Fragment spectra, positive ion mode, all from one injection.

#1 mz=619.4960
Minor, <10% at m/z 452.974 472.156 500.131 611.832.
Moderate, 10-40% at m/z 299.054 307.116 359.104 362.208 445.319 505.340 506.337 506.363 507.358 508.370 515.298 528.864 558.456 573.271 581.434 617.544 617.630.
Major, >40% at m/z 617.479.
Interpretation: Ion formula probably C38H67O6+. This scan alone may not settle the call. Retention time: 11.2 min.

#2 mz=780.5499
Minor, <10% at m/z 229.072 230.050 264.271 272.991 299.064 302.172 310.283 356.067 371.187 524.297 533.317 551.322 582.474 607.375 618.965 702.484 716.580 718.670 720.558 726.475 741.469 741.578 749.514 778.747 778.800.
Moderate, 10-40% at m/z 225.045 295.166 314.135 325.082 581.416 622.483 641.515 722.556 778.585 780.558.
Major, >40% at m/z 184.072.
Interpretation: Ion formula probably C42H80NNaO8P+. This scan alone may not settle the call. Estimated probability 0.86. Retention time: 11.6 min.
Peak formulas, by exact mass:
184.072 C9H12O4+•
581.416 C30H62O8P+
607.375 C32H57NaO7P+
641.515 C41H69O5+
780.558 precursor

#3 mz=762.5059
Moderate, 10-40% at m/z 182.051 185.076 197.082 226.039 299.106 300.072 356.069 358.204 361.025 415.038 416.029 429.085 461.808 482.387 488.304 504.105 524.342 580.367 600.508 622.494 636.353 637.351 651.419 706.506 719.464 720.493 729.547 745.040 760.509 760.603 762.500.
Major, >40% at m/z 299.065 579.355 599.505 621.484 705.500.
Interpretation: Ion formula probably C43H73NO8P+. Retention time: 11.3 min.

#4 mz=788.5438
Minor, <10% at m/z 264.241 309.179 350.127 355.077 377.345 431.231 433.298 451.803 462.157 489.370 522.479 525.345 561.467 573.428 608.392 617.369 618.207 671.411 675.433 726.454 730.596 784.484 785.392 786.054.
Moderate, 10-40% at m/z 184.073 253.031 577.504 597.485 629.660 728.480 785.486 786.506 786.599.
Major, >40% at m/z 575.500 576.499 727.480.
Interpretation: Tentatively the lipid PS 36:2 (C42H78NO10P, [M+H]+). Estimated probability 0.57. Retention time: 11.5 min.
Peak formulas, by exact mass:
184.073 C5H15NO4P+
253.031 C4H14O10P+
355.077 C12H20O10P+
489.370 C27H54O5P+
561.467 C39H61O2+
573.428 C32H62O6P+
575.500 C37H67O4+
576.499 C36H66NO4+
608.392 C30H59NO9P+
727.480 C39H70NO9P+•

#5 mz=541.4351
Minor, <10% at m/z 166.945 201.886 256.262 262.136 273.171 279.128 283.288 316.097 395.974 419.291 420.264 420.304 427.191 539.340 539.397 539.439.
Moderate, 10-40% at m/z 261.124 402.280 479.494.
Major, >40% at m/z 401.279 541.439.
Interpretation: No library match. Tentative formulas, best first: C34H57N2O3+, score 0.18. Retention time: 11.1 min.

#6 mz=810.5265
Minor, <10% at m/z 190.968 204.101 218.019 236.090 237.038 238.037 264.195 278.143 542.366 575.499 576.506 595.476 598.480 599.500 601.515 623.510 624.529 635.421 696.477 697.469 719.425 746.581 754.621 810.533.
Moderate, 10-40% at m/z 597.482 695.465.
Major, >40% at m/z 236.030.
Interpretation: Ion C42H78NNaO10P+, likely [M+Na]+ of C42H78NO10P; structure open. Estimated probability 0.89. Retention time: 12.1 min.
Peak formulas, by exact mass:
236.030 C5H12NNaO6P+
237.038 C11H9O6+
575.499 C35H68NaO4+
601.515 C37H70NaO4+
696.477 C33H72NNaO10P+
810.533 precursor
Candidates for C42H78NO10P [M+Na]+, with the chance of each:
0.30 CCCCCC=CCC=CCCCCCCCC(=O)OC(COC(=O)CCCCCCCCCCCCCCC)COP(=O)(O)OCCNC(C)C(=O)O
0.70 none of these

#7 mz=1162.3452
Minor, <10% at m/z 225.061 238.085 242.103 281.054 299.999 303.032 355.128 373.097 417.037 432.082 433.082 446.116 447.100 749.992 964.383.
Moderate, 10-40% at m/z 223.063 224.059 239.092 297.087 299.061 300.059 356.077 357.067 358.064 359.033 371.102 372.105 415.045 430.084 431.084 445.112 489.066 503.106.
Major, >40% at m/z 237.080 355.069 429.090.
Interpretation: Reads as siloxane background ion. This scan alone may not settle the call. Estimated probability 0.93. Retention time: 12.0 min.

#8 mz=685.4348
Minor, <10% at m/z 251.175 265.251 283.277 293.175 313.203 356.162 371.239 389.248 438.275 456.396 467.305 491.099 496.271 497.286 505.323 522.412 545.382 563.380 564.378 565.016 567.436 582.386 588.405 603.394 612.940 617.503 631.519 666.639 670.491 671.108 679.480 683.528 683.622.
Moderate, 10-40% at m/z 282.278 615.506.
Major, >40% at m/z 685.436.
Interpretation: The ion is C42H63NaO4P+. This ion alone may not settle the call. Retention time: 11.6 min.

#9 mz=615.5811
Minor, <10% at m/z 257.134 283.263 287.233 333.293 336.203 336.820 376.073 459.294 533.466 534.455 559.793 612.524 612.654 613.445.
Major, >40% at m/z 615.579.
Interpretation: Ion formula probably C38H76N2NaO2+. This ion alone may not settle the call. Retention time: 11.6 min.

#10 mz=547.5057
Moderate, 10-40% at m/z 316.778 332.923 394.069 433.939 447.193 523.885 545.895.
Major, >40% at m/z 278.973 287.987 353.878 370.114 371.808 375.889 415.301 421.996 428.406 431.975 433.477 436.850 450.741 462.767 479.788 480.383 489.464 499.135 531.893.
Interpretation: Reads as inorganic or metal-containing ion. Estimated probability 0.65. Retention time: 12.5 min.

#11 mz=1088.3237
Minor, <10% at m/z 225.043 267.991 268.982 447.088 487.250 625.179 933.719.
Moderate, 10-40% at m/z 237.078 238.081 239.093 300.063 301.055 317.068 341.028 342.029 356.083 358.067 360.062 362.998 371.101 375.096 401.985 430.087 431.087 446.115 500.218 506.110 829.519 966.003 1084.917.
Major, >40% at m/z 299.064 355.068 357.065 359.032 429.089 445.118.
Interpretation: Reads as siloxane background ion. This scan alone may not settle the call. Estimated probability 0.93. Retention time: 11.9 min.

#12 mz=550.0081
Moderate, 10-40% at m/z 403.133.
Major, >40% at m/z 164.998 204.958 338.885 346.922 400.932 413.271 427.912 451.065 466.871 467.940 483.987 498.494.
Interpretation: Reads as inorganic or metal-containing ion. Estimated probability 0.65. Retention time: 12.9 min.

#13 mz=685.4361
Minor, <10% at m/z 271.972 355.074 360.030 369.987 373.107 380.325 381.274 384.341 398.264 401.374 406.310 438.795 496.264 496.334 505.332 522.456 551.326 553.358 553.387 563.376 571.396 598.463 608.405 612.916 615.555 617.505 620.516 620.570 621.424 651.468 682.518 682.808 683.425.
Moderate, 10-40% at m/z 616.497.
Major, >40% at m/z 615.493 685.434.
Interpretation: The ion is C42H63NaO4P+. This ion alone may not settle the call. Retention time: 11.5 min.

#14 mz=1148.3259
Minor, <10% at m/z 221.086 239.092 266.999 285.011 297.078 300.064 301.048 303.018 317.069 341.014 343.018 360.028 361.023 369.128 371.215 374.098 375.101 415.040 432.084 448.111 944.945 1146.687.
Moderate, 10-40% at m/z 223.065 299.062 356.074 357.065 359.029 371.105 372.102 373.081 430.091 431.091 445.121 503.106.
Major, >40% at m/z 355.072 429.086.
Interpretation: Reads as siloxane background ion. Estimated probability 0.95. Retention time: 11.8 min.

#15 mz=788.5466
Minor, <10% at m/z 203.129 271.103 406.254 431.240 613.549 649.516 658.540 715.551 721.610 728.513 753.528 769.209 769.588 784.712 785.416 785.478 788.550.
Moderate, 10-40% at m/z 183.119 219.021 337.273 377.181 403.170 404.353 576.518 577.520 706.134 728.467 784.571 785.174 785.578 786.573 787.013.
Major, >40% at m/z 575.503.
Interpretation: Ion formula probably C42H79NO10P+. This scan alone may not settle the call. Retention time: 11.7 min.

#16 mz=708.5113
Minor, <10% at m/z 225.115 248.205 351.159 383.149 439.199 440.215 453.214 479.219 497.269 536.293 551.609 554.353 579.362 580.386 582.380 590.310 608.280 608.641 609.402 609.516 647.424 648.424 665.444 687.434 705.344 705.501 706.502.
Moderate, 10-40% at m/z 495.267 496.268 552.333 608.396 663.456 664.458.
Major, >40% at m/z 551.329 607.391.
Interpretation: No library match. Tentative formulas, best first: C44H71NO4P+, score 0.09. Losses from the precursor: C2H7N to 663.456. Retention time: 11.3 min.

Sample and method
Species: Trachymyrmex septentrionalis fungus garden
MS platform: maXis
Method: C18 reversed phase, ESI, maXis Q-TOF
Extract: dichloromethane/methanol
Material: fungus garden
Data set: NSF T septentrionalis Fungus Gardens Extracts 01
